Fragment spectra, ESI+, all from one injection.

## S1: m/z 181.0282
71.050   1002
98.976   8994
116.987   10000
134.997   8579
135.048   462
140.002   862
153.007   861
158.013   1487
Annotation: Probably not a sample metabolite as such: calcium adduct ion, CaC6H9N2O2+. Confidence 0.89. Retention 12.1 min.

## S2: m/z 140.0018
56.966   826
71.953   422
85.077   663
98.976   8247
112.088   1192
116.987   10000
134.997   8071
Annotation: Likely inorganic or metal-containing ion. Confidence 0.80. Retention 11.9 min.

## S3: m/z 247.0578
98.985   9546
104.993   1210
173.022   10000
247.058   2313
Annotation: No confident formula. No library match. Retention 12.1 min.

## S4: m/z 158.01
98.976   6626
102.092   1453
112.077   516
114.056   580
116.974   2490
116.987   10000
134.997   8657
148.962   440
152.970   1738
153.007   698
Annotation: Likely inorganic or metal-containing ion. Confidence 0.80. Retention 12.3 min.

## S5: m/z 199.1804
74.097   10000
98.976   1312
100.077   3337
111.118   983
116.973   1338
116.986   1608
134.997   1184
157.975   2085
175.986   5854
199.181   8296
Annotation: Low-mass fragments fit 111.118 C8H15+, 100.077 C5H10NO+, 74.097 C4H12N+. No confident formula. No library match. Retention 12.4 min.

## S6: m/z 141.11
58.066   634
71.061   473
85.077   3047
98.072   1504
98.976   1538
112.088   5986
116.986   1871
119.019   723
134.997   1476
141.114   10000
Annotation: No confident formula. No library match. Retention 12.1 min.

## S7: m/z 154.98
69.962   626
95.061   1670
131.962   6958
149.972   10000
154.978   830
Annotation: Likely inorganic or metal-containing ion. Confidence 0.80. Retention 12.0 min.

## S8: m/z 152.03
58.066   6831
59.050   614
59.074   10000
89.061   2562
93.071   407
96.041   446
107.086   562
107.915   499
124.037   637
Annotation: No confident formula. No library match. Retention 12.1 min.

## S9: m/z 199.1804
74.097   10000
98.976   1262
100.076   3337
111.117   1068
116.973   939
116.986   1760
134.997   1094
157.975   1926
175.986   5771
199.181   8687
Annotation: Low-mass fragments fit 111.117 C8H15+, 100.076 C5H10NO+, 74.097 C4H12N+. No confident formula. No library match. Retention 11.8 min.

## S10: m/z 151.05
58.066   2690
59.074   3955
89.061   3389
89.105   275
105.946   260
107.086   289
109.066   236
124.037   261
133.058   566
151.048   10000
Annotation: No confident formula. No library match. Retention 12.1 min.

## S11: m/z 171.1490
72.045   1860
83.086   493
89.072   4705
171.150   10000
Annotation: Low-mass fragments fit 89.072 C3H9N2O+, 83.086 C6H11+, 72.045 C3H6NO+. No confident formula. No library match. Retention 11.8 min.

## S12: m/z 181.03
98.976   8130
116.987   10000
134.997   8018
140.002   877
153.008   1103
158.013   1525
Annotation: Probably not a sample metabolite as such: calcium adduct ion, CaC9H10Na+. Confidence 0.95. Retention 12.4 min.

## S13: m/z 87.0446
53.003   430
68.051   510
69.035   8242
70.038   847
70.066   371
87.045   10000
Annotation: No confident formula. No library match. Retention 11.9 min.

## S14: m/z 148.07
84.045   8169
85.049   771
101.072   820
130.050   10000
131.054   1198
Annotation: No confident formula. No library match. Retention 12.2 min.

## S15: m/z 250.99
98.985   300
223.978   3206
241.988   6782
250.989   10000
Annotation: Likely inorganic or metal-containing ion. Confidence 0.80. Retention 12.4 min.

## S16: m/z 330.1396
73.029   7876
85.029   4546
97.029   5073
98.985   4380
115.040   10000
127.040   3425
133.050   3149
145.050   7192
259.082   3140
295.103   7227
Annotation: Low-mass fragments fit 127.040 C6H7O3+, 115.040 C5H7O3+, 97.029 C5H5O2+, 85.029 C4H5O2+, 73.029 C3H5O2+. No confident formula. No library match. Retention 12.3 min.

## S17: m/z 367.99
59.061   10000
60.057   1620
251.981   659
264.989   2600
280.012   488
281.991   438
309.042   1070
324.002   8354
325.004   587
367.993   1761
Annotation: Probably not a sample metabolite as such: iron adduct ion, FeC9H14NO11+. This scan alone may not settle the call. Confidence 0.64. Retention 12.4 min.

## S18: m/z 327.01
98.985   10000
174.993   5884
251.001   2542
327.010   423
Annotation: No confident formula. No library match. Retention 11.8 min.

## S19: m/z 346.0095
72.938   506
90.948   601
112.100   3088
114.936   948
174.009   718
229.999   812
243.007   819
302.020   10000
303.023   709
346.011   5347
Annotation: Probably not a sample metabolite as such: iron adduct ion, FeC10H14N2O8+. Confidence 0.72. Retention 12.3 min.

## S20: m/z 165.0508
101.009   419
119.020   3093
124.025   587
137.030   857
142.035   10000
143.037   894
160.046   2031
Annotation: Probably not a sample metabolite as such: magnesium adduct ion, MgC6H9N2O2+. Confidence 0.94. Retention 11.9 min.

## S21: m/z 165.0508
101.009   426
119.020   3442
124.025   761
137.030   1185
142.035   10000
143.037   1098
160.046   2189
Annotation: Probably not a sample metabolite as such: magnesium adduct ion, MgC6H9N2O2+. Confidence 0.94. Retention 12.2 min.

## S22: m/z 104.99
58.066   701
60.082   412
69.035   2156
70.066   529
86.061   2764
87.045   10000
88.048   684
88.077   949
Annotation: No confident formula. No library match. Retention 12.2 min.

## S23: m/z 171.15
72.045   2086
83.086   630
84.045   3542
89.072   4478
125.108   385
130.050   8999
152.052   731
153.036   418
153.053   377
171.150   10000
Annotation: Low-mass fragments fit 89.072 C3H9N2O+, 84.045 C4H6NO+, 83.086 C6H11+, 72.045 C3H6NO+. No confident formula. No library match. Retention 12.1 min.

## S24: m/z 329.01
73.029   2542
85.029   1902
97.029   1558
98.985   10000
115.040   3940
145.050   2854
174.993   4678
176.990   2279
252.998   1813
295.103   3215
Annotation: Low-mass fragments fit 115.040 C5H7O3+, 97.029 C5H5O2+, 85.029 C4H5O2+, 73.029 C3H5O2+. No confident formula. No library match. Retention 12.5 min.

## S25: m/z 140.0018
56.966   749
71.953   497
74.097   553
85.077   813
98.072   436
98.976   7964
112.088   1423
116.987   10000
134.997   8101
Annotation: Likely inorganic or metal-containing ion. Confidence 0.80. Retention 12.2 min.

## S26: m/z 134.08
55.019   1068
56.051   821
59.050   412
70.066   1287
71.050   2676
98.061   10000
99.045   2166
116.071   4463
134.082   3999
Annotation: Low-mass fragments fit 116.071 C5H10NO2+. No confident formula. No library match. Retention 12.3 min.

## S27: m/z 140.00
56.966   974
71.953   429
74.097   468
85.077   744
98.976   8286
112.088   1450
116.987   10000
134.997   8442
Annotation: Likely inorganic or metal-containing ion. Confidence 0.80. Retention 12.0 min.

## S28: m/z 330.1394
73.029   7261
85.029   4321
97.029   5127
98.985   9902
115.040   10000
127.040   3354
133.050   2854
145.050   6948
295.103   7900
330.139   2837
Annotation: Low-mass fragments fit 127.040 C6H7O3+, 115.040 C5H7O3+, 97.029 C5H5O2+, 85.029 C4H5O2+, 73.029 C3H5O2+. No confident formula. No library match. Retention 11.7 min.

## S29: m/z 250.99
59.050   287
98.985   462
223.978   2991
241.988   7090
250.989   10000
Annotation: Likely inorganic or metal-containing ion. Confidence 0.80. Retention 12.1 min.

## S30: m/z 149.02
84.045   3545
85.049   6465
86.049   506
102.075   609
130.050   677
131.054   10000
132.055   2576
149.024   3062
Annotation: No confident formula. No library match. Retention 12.1 min.

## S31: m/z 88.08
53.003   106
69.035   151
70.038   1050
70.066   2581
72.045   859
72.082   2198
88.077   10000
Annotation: No confident formula. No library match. Retention 11.8 min.

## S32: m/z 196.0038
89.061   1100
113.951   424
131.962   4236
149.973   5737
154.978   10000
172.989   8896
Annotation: Likely inorganic or metal-containing ion. Confidence 0.80. Retention 12.4 min.

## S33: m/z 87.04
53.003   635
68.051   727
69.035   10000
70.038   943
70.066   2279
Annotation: No confident formula. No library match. Retention 11.8 min.

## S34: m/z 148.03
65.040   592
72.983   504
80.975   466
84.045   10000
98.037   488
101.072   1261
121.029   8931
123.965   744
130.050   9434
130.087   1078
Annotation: Low-mass fragments fit 84.045 C4H6NO+. No confident formula. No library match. Retention 12.0 min.

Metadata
Sample origin: Avena barbata
Instrument: Q Exactive
Preparation in this study: Root exudates extracted with methanol; LC-MS/MS on Q Exactive in positive ionization mode.
Material: root exudate
Extract: methanol
Time: 3 weeks
Method: positive mode, MS/MS, Q Exactive
Setting: hydroponic culture
Study: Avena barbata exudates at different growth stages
